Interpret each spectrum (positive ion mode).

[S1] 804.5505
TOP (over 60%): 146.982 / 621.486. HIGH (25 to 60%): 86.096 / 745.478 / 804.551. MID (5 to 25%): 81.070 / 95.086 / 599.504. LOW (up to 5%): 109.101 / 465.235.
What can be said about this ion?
Tentatively the lipid PC 36:4 (C44H80NO8P, [M+Na]+). Estimated probability 0.59. Eluted at 6.0 min.
Peaks: 81.070: C6H9+; 86.096: C5H12N+; 95.086: C7H11+; 109.101: C8H13+; 146.982: C2H5NaO4P+; 745.478: C41H71NaO8P+ (loss of C3H9N); 804.551: C44H80NNaO8P+ (precursor)

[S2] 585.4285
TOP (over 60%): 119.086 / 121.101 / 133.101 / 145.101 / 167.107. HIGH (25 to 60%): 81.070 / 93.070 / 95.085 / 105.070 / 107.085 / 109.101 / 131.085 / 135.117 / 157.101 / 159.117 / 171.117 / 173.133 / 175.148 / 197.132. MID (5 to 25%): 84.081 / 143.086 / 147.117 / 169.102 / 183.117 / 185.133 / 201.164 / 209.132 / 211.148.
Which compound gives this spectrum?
By mass alone: 173.133 C13H17+, 171.117 C13H15+, 169.102 C13H13+, 159.117 C12H15+, 157.101 C12H13+, 147.117 C11H15+, 145.101 C11H13+, 143.086 C11H11+, 135.117 C10H15+, 133.101 C10H13+, 131.085 C10H11+, 121.101 C9H13+, 119.086 C9H11+, 109.101 C8H13+, 107.085 C8H11+, 105.070 C8H9+, 95.085 C7H11+, 93.070 C7H9+, 84.081 C5H10N+, 81.070 C6H9+. Formula: undetermined. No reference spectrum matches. Eluted at 6.0 min.

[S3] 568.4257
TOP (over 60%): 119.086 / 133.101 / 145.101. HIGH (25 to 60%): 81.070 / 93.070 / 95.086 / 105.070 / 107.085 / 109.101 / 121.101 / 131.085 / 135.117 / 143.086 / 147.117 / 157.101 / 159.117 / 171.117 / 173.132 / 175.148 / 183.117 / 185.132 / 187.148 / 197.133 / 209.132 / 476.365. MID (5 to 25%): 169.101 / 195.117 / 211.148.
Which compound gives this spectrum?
Tentative composition C40H55O2+. What was isolated is the M+1 isotope of that ion. Estimated probability 0.56. Eluted at 6.0 min.

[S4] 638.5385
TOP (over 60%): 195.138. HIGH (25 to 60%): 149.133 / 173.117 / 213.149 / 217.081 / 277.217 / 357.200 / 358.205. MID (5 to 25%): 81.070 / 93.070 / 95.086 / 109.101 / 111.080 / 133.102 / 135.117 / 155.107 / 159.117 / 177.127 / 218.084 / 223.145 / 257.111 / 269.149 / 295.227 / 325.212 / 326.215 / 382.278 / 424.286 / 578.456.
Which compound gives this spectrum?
By mass alone: 173.117 C9H17O3+, 159.117 C12H15+, 155.107 C9H15O2+, 149.133 C11H17+, 135.117 C10H15+, 133.102 C10H13+, 109.101 C8H13+, 95.086 C7H11+, 93.070 C7H9+, 81.070 C6H9+. Formula: undetermined. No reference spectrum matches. Eluted at 6.0 min.

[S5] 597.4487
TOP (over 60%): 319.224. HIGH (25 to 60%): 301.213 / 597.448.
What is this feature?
Tentative composition C36H62NaO5+. A better scan would help confirm this. Estimated probability 0.70. Eluted at 6.0 min.
Peaks: 301.213: C18H30NaO2+; 319.224: C18H32NaO3+; 597.448: C36H62NaO5+ (precursor)

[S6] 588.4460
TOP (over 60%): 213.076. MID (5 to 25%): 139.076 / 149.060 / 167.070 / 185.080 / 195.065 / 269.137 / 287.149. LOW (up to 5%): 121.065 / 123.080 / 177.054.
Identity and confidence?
Likely formula C32H58O8 ([M+NH4]+, ion C32H62NO8+). Class: Carboxylic acids and derivatives. Estimated probability 0.88. Eluted at 6.1 min.
Structure candidates for C32H58O8 [M+NH4]+, most likely first: tris(2-ethylhexyl) 2-acetyloxypropane-1,2,3-tricarboxylate, CCCCC(CC)COC(=O)CC(CC(=O)OCC(CC)CCCC)(OC(C)=O)C(=O)OCC(CC)CCCC: 0.27; other: 0.73
Peaks: 121.065: C8H9O+; 123.080: C8H11O+; 139.076: C8H11O2+; 149.060: C9H9O2+; 167.070: C9H11O3+; 177.054: C10H9O3+; 185.080: C9H13O4+; 195.065: C10H11O4+; 213.076: C10H13O5+; 287.149: C14H23O6+

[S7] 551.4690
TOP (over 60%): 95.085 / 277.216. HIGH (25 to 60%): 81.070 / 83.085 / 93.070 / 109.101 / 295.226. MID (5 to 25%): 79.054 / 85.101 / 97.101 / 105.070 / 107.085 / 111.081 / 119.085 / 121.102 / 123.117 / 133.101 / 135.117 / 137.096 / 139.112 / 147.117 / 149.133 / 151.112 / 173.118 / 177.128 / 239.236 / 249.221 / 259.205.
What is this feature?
Tentative composition C34H63O5+. Estimated probability 0.68. Eluted at 6.1 min.
Peaks: 79.054: C6H7+; 81.070: C6H9+; 83.085: C6H11+; 85.101: C6H13+; 93.070: C7H9+; 95.085: C7H11+; 97.101: C7H13+; 105.070: C8H9+; 107.085: C8H11+; 109.101: C8H13+; 111.081: C7H11O+; 119.085: C9H11+; 121.102: C9H13+; 123.117: C9H15+; 133.101: C10H13+; 135.117: C10H15+; 137.096: C9H13O+; 139.112: C9H15O+; 147.117: C11H15+; 149.133: C11H17+; 151.112: C10H15O+; 173.118: C9H17O3+; 177.128: C12H17O+; 239.236: C16H31O+; 249.221: C17H29O+; 259.205: C18H27O+; 277.216: C18H29O2+; 295.226: C18H31O3+

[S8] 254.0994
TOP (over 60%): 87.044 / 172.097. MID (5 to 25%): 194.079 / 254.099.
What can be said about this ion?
Tentatively 2-[acetyl(2-acetyloxyethyl)amino]ethyl acetate, CC(=O)OCCN(CCOC(C)=O)C(C)=O (C10H17NO5, [M+Na]+). Estimated probability 0.65. Eluted at 6.1 min.
Structure candidates for C10H17NO5 [M+Na]+, most likely first: 2-[acetyl(2-acetyloxyethyl)amino]ethyl acetate, CC(=O)OCCN(CCOC(C)=O)C(C)=O: 0.65; other: 0.35
Peaks: 87.044: C4H7O2+; 172.097: C8H14NO3+ (loss of C2H3NaO2); 194.079: C8H13NNaO3+ (loss of C2H4O2); 254.099: C10H17NNaO5+ (precursor)

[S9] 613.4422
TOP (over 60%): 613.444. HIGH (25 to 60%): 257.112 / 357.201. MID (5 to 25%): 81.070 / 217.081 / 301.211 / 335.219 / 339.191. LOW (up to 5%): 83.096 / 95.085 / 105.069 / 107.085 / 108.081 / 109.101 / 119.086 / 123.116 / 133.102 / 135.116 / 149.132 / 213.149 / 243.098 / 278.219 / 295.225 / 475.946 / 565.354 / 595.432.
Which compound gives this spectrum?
Tentative composition C36H62NaO6+. Another ion of the same compound would help confirm this. Eluted at 6.1 min.

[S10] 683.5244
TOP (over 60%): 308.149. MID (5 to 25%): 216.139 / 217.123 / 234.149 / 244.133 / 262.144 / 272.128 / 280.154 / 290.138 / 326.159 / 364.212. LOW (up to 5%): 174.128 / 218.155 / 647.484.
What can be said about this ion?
Tentative composition C38H71N2O8+. Estimated probability 0.58. Eluted at 6.1 min.
Peaks: 174.128: C12H16N+; 216.139: C14H18NO+; 217.123: C14H17O2+; 218.155: C14H20NO+; 234.149: C14H20NO2+; 244.133: C15H18NO2+; 262.144: C15H20NO3+; 272.128: C16H18NO3+; 280.154: C15H22NO4+; 290.138: C16H20NO4+; 308.149: C16H22NO5+; 326.159: C16H24NO6+; 364.212: C20H30NO5+

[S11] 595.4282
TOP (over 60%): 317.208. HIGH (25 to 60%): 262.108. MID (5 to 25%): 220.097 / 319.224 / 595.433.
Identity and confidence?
Tentative formulas, best first: C33H59N2O7+ (score 0.12, explains 96%). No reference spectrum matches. Eluted at 6.1 min.

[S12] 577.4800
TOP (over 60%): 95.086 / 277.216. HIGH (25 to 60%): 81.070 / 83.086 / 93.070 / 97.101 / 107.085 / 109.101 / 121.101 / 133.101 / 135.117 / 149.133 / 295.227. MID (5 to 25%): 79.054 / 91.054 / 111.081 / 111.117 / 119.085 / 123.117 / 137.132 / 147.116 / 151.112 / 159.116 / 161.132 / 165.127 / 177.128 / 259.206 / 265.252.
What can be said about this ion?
Tentative composition C36H65O5+. A better scan would help confirm this. Estimated probability 0.56. Eluted at 6.1 min.
Peaks: 79.054: C6H7+; 81.070: C6H9+; 83.086: C6H11+; 91.054: C7H7+; 93.070: C7H9+; 95.086: C7H11+; 97.101: C7H13+; 107.085: C8H11+; 109.101: C8H13+; 111.081: C7H11O+; 111.117: C8H15+; 119.085: C9H11+; 121.101: C9H13+; 123.117: C9H15+; 133.101: C10H13+; 135.117: C10H15+; 137.132: C10H17+; 147.116: C11H15+; 149.133: C11H17+; 151.112: C10H15O+; 159.116: C12H15+; 161.132: C12H17+; 165.127: C11H17O+; 177.128: C12H17O+; 259.206: C18H27O+; 265.252: C18H33O+; 277.216: C18H29O2+; 295.227: C18H31O3+

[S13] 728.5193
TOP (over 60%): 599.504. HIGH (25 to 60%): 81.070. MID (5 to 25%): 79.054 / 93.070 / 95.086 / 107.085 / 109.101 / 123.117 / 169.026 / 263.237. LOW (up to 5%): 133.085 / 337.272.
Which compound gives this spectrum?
Likely CCCCCC=CCC=CCCCCCCCC(=O)OCC(COP(=O)(O)OC)OC(=O)CCCCCCCC=CCC=CCCCCC or a close isomer (C40H71O8P, [M+NH4]+). Estimated probability 0.74. Eluted at 6.2 min.
Structure candidates for C40H71O8P [M+NH4]+, most likely first: CCCCCC=CCC=CCCCCCCCC(=O)OCC(COP(=O)(O)OC)OC(=O)CCCCCCCC=CCC=CCCCCC: 0.74; CCC=CCC=CCC=CCCCCCCCCCC(=O)OC(COC(=O)CCCCCCCC=CCCCCCC)COP(=O)(O)OC: 0.03; other: 0.23
Peaks: 79.054: C6H7+; 81.070: C6H9+; 93.070: C7H9+; 95.086: C7H11+; 107.085: C8H11+; 109.101: C8H13+; 123.117: C9H15+; 169.026: C4H10O5P+; 263.237: C18H31O+; 599.504: C39H67O4+

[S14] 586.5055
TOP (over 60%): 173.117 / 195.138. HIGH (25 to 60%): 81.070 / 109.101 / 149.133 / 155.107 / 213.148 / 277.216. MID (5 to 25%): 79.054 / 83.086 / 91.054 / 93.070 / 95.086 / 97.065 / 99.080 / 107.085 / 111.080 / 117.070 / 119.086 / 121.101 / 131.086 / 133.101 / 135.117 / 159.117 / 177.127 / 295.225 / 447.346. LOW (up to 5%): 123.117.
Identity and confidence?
Likely formula C34H64O6 ([M+NH4]+, ion C34H68NO6+). A better scan would help confirm this. Estimated probability 0.83. Eluted at 6.2 min.
Peaks: 79.054: C6H7+; 81.070: C6H9+; 83.086: C6H11+; 91.054: C7H7+; 93.070: C7H9+; 95.086: C7H11+; 97.065: C6H9O+; 99.080: C6H11O+; 107.085: C8H11+; 109.101: C8H13+; 111.080: C7H11O+; 117.070: C9H9+; 119.086: C9H11+; 121.101: C9H13+; 123.117: C9H15+; 131.086: C10H11+; 133.101: C10H13+; 135.117: C10H15+; 149.133: C11H17+; 155.107: C9H15O2+; 159.117: C12H15+; 173.117: C9H17O3+; 177.127: C12H17O+; 195.138: C12H19O2+; 213.148: C12H21O3+; 277.216: C18H29O2+; 295.225: C18H31O3+

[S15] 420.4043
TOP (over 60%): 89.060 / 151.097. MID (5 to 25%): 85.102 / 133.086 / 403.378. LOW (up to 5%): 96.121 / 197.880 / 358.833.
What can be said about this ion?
[M+NH4]+ of C24H50O4; a weak lead is 2-[2-(2-octadecoxyethoxy)ethoxy]ethanol, CCCCCCCCCCCCCCCCCCOCCOCCOCCO or something close to it. Class: Organooxygen compounds. Estimated probability 0.65. Eluted at 6.2 min.
Structure candidates for C24H50O4 [M+NH4]+, most likely first: 2-[2-(2-octadecoxyethoxy)ethoxy]ethanol, CCCCCCCCCCCCCCCCCCOCCOCCOCCO: 0.65; CC(C)CCCCCCCCCCCCCCCOCCOCCOCCO (in silico): 0.03; other: 0.32
Peaks: 85.102: C6H13+; 151.097: C6H15O4+; 403.378: C24H51O4+ (loss of NH3)

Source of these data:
Organism or sample type: Zea mays
Instrument: Q-Exactive
Preparation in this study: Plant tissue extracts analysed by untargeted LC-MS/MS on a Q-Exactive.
Material: seed
Time: time point T2
Treatment: uninoculated control
Study: Corn Time Laps II
Tags: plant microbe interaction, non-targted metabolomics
